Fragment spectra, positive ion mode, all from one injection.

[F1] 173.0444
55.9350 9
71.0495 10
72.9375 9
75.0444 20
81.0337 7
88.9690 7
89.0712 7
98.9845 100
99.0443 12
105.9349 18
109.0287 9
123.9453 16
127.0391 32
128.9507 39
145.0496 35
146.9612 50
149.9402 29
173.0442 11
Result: Best ion formula, uncertain: C7H9O5+. This spectrum alone may not be enough to confirm it. Some main peaks are unassigned, so the spectrum may be mixed. RT = 132 s

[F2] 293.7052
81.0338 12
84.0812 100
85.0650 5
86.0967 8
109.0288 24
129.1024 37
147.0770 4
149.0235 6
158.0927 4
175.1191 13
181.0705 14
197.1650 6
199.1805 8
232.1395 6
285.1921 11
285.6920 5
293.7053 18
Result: Low-mass fragments fit 86.0967 C5H12N+, 85.0650 C5H9O+, 84.0812 C5H10N+, 81.0338 C5H5O+. Possible markers: 84.0812 (lysine or pipecolate immonium). No confident formula. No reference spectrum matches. RT = 136 s

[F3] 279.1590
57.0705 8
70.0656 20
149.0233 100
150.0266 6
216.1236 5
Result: Low-mass fragments fit 70.0656 C4H8N+, 57.0705 C4H9+. Possible markers: 70.0656 (proline immonium). No confident formula. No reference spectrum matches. RT = 147 s

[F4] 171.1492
55.0548 3 C4H7+
69.0704 9 C5H9+
72.0448 25 C3H6NO+ (loss of C6H13N)
83.0859 9 C6H11+ (loss of C3H8N2O)
89.0713 55 C3H9N2O+ (loss of C6H10)
97.1014 4 C7H13+ (loss of C2H6N2O)
125.1324 3
144.9661 2
171.1491 100 precursor
Result: Tentatively 3-Cyclohexyl-1,1-dimethylurea, CN(C)C(=O)NC1CCCCC1 (C9H18N2O, [M+H]+). Confidence 0.61. RT = 148 s.
Possible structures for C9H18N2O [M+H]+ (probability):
  3-Cyclohexyl-1,1-dimethylurea, CN(C)C(=O)NC1CCCCC1, p=61%
  other, p=39%

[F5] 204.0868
58.0698 6
60.0448 12 C2H6NO+
84.0448 5 C4H6NO+
96.0446 9 C5H6NO+
98.0603 12 C5H8NO+
126.0548 27 C6H8NO2+ (loss of C2H6O3)
127.0389 14 C6H7O3+ (loss of C2H7NO2)
128.9509 12
138.0549 100 C7H8NO2+ (loss of CH6O3)
141.0550 8 C7H9O3+ (loss of CH5NO2)
144.0654 52 C6H10NO3+ (loss of C2H4O2)
146.9613 16
149.0232 21
161.0960 5
168.0658 16 C8H10NO3+ (loss of 2 H2O)
186.0762 13 C8H12NO4+ (loss of H2O)
204.0864 7 precursor
Result: [M+H-H2O]+ of C8H15NO6; probably N-acetylglucosamine, CC(=O)NC1C(O)OC(CO)C(O)C1O or a near isomer. Likely class: Organooxygen compounds. Confidence 0.74. RT = 151 s.
Possible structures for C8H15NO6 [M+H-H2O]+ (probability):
  N-acetylglucosamine, CC(=O)NC1C(O)OC(CO)C(O)C1O, p=43%
  N-Acetyl-D-Mannosamine, CC(=O)NC(C=O)C(O)C(O)C(O)CO, p=5%
  other, p=52%

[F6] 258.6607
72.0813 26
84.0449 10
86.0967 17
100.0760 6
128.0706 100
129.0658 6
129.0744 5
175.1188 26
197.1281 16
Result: No confident formula. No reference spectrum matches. RT = 152 s

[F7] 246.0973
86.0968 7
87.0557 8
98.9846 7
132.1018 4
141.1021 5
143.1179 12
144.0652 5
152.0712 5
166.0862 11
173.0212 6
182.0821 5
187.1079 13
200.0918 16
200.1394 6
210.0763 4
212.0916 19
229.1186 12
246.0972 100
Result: Best ion formula, uncertain: C10H16NO6+. RT = 152 s

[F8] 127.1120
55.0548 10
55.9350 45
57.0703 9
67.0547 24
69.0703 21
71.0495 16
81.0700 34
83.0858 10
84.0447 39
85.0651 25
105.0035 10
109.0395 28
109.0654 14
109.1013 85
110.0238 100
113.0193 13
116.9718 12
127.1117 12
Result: C8H15O+; most likely C8H14O as [M+H]+. No structure assigned. RT = 159 s

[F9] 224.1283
58.0658 7 C3H8N+
60.0814 6 C3H10N+
84.0449 4 C4H6NO+
84.0808 5 C5H10N+
86.0969 14 C5H12N+
93.0701 9 C7H9+
112.9215 4
121.0649 6 C8H9O+
124.1142 4
126.0377 5
128.9498 4
147.1127 7
149.0234 46
153.0596 4
165.0544 30 C9H9O3+ (loss of C3H9N)
170.9946 4
177.0545 13
224.1281 100 precursor
Result: Best ion formula, uncertain: C12H18NO3+. This spectrum alone may not be enough to confirm it. Confidence 0.84. RT = 160 s

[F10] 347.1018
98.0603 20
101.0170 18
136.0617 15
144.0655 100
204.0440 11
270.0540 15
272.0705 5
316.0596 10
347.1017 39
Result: Losses from the precursor: CH5N to 316.0596. Low-mass fragments fit 144.0655 C6H10NO3+, 136.0617 C5H6N5+, 98.0603 C5H8NO+. Formula candidates: C12H19N4O6S+ (84% of fragment height). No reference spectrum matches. RT = 160 s

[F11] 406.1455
84.0448 12 C4H6NO+
102.0552 24 C4H8NO2+
114.0348 5
117.0299 5 C3H5N2O3+
130.0502 29 C5H8NO3+
131.0547 5
148.0603 100 C5H10NO4+
168.0654 8 C8H10NO3+
214.0706 14 C9H12NO5+
242.0656 9 C10H12NO6+
249.2724 5
259.0918 9
260.0760 10 C10H14NO7+
277.1028 58 C10H17N2O7+
316.9546 5
406.1459 17 precursor
Result: Tentatively H-gamma-Glu-gamma-Glu-Glu-OH, NC(CCC(=O)NC(CCC(=O)NC(CCC(=O)O)C(=O)O)C(=O)O)C(=O)O (C15H23N3O10, [M+H]+). Likely class: Carboxylic acids and derivatives. Confidence 0.55. RT = 164 s.
Possible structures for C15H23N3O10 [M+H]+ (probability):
  H-gamma-Glu-gamma-Glu-Glu-OH, NC(CCC(=O)NC(CCC(=O)NC(CCC(=O)O)C(=O)O)C(=O)O)C(=O)O, p=55%
  H-Glu-Glu-Glu-OH, NC(CCC(=O)O)C(=O)NC(CCC(=O)O)C(=O)NC(CCC(=O)O)C(=O)O, p=6%
  NC(CCC(=O)NC(CCC(=O)O)C(=O)NC(CCC(=O)O)C(=O)O)C(=O)O, p=5%
  NC(CCC(=O)O)C(=O)NC(CCC(=O)NC(CCC(=O)O)C(=O)O)C(=O)O, p=3%
  other, p=31%

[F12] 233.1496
56.0500 8 C3H6N+
74.0605 100 C3H8NO+
86.0967 10 C5H12N+
132.1019 33 C6H14NO2+
186.0763 4
187.1442 25 C9H19N2O2+ (loss of CH2O2)
200.0916 7
212.9512 4
215.1390 6 C10H19N2O3+ (loss of H2O)
233.1492 28 precursor
Result: C10H21N2O4+; most likely C10H20N2O4 as [M+H]+. No structure assigned. Likely class: Carboxylic acids and derivatives. Confidence 0.98. RT = 180 s.
Possible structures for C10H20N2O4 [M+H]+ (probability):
  Threonylleucine, CC(C)CC(NC(=O)C(N)C(C)O)C(=O)O, p=30%
  Thr-Ile, CCC(C)C(NC(=O)C(N)C(C)O)C(=O)O, p=10%
  other, p=60%

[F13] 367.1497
144.0807 33 C10H10N+
156.0808 19 C11H10N+
188.0704 30 C11H10NO2+
202.0863 29 C12H12NO2+
205.0971 15 C11H13N2O2+
229.0971 63 C13H13N2O2+
230.0810 100 C13H12NO3+
247.1075 80 C13H15N2O3+
254.0804 14
258.1121 21 C15H16NO3+
271.1071 12
276.1227 16 C15H18NO4+ (loss of C2H5NO3)
314.1018 12 C17H16NO5+ (loss of 2 H2O + NH3)
331.1288 12 C17H19N2O5+ (loss of 2 H2O)
332.1118 31
349.1398 16 C17H21N2O6+ (loss of H2O)
350.1225 23
367.1498 61 precursor
Result: [M+H]+ of C17H22N2O7; probably 1-beta-D-Glucopyranosyl-L-tryptophan, NC(Cc1cn(C2OC(CO)C(O)C(O)C2O)c2ccccc12)C(=O)O or a near isomer. Confidence 0.75. RT = 192 s.
Possible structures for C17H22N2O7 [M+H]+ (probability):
  Tryptophan 2-C-mannoside, NC(Cc1c(C2OC(CO)C(O)C(O)C2O)[nH]c2ccccc12)C(=O)O, p=30%
  O=C(O)C1Cc2c([nH]c3ccccc23)C(C(O)C(O)C(O)C(O)CO)N1, p=12%
  1-beta-D-Glucopyranosyl-L-tryptophan, NC(Cc1cn(C2OC(CO)C(O)C(O)C2O)c2ccccc12)C(=O)O, p=10%
  other, p=48%

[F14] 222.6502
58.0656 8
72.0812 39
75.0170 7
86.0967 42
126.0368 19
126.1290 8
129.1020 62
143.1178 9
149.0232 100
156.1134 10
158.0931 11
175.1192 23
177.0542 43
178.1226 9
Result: No confident formula. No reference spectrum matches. RT = 193 s

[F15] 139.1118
55.0547 13 C4H7+ (loss of C5H8O)
69.0340 39 C4H5O+ (loss of C5H10)
69.0703 23 C5H9+ (loss of C4H6O)
81.0702 15 C6H9+ (loss of C3H6O)
82.0734 14
83.0497 31 C5H7O+ (loss of C4H8)
83.0858 15 C6H11+ (loss of C3H4O)
88.9526 11
93.0701 24 C7H9+ (loss of C2H6O)
95.0857 14 C7H11+ (loss of C2H4O)
97.0648 15 C6H9O+ (loss of C3H6)
111.0231 17
111.9684 18
121.0283 91
121.0647 9
121.1009 21 C9H13+ (loss of H2O)
129.9789 10
139.1117 100 precursor
Result: Composition C9H15O+; not identified further. Confidence 1.00. RT = 194 s

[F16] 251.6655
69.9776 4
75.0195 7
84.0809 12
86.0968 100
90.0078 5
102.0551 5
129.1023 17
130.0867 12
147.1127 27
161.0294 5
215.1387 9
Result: No confident formula. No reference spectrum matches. RT = 201 s

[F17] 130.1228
53.9396 15
55.0549 27 C4H7+ (loss of C3H9NO)
56.0500 11 C3H6N+ (loss of C4H10O)
57.0704 10 C4H9+ (loss of C3H7NO)
59.0496 16 C3H7O+ (loss of C4H9N)
67.0546 10 C5H7+ (loss of C2H9NO)
69.0704 96 C5H9+ (loss of C2H7NO)
70.0736 12
71.0494 17 C4H7O+ (loss of C3H9N)
73.0652 12 C4H9O+ (loss of C3H7N)
83.0858 12 C6H11+ (loss of CH5NO)
84.9601 65
95.0855 44 C7H11+ (loss of H2O + NH3)
98.0601 15
102.9704 18
103.0544 100
111.1171 9
130.1228 55 precursor
Result: Composition C7H16NO+; not identified further. Confidence 0.99. RT = 219 s

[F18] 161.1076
103.9397 7
116.9719 7
117.9800 6
121.9500 11
144.0809 100 C10H10N+ (loss of NH3)
145.0843 7
Result: Tentatively Tryptamine, NCCc1c[nH]c2ccccc12 (C10H12N2, [M+H]+). Likely class: Indoles and derivatives. Confidence 0.65. RT = 231 s.
Possible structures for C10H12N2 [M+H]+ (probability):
  Tryptamine, NCCc1c[nH]c2ccccc12, p=65%
  other, p=35%

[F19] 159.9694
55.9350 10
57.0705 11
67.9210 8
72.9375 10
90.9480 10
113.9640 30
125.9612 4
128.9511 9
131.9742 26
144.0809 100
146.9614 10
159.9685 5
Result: Likely inorganic or metal-containing ion. Confidence 0.80. RT = 232 s

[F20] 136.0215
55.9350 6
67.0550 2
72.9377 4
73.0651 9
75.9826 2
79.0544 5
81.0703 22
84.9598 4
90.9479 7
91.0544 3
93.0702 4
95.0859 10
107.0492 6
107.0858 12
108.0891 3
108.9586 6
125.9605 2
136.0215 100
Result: No confident formula. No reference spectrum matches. RT = 235 s

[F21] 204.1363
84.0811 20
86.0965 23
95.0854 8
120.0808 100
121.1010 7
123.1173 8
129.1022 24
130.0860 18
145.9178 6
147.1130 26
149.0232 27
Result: Low-mass fragments fit 147.1130 C6H15N2O2+, 123.1173 C9H15+, 121.1010 C9H13+, 95.0854 C7H11+, 86.0965 C5H12N+, 84.0811 C5H10N+. Possible markers: 86.0965 (leucine or isoleucine immonium), 84.0811 (lysine or pipecolate immonium). No confident formula. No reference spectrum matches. RT = 245 s

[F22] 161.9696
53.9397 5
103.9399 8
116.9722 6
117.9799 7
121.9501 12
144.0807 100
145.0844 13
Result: Likely inorganic or metal-containing ion. Confidence 0.80. RT = 255 s

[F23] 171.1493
55.0548 5 C4H7+
57.0703 2 C4H9+
69.0704 10 C5H9+
71.0861 2 C5H11+
72.0449 27 C3H6NO+ (loss of C6H13N)
83.0859 9 C6H11+ (loss of C3H8N2O)
89.0713 55 C3H9N2O+ (loss of C6H10)
97.1016 3 C7H13+ (loss of C2H6N2O)
103.9396 3
111.0804 3 C7H11O+ (loss of C2H8N2)
121.9500 4
126.9555 8
144.9661 10
171.1492 100 precursor
Result: Tentatively 3-Cyclohexyl-1,1-dimethylurea, CN(C)C(=O)NC1CCCCC1 (C9H18N2O, [M+H]+). Confidence 0.60. RT = 259 s.
Possible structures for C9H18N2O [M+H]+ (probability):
  3-Cyclohexyl-1,1-dimethylurea, CN(C)C(=O)NC1CCCCC1, p=60%
  other, p=40%

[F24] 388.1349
67.9236 10
84.0450 29 C4H6NO+
86.0968 20 C5H12N+
102.0553 57 C4H8NO2+
130.0498 88 C5H8NO3+
147.0765 21 C5H11N2O3+
147.1124 15 C6H15N2O2+
168.0656 24 C8H10NO3+
196.0604 32 C9H10NO4+
213.0872 30 C9H13N2O4+
214.0714 15 C9H12NO5+
241.0820 35 C10H13N2O5+
259.0919 100
324.1182 11
325.1024 15 C14H17N2O7+ (loss of CH5NO2)
342.1297 57 C14H20N3O7+ (loss of CH2O2)
370.1226 21
388.1341 19 precursor
Result: Composition C15H22N3O9+; not identified further. Likely class: Carboxylic acids and derivatives. Confidence 0.93. RT = 260 s

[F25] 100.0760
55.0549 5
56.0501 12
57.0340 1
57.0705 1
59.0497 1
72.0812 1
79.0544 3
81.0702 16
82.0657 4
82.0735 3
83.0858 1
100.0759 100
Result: C5H10NO+; most likely C5H9NO as [M+H]+. No structure assigned. RT = 273 s

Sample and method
Species: Pavona decussata
MS platform: ThermoTM Q-ExactiveTM mass spectrometer
Preparation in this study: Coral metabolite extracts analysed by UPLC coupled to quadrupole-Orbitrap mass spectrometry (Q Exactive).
This injection: material: coral
Data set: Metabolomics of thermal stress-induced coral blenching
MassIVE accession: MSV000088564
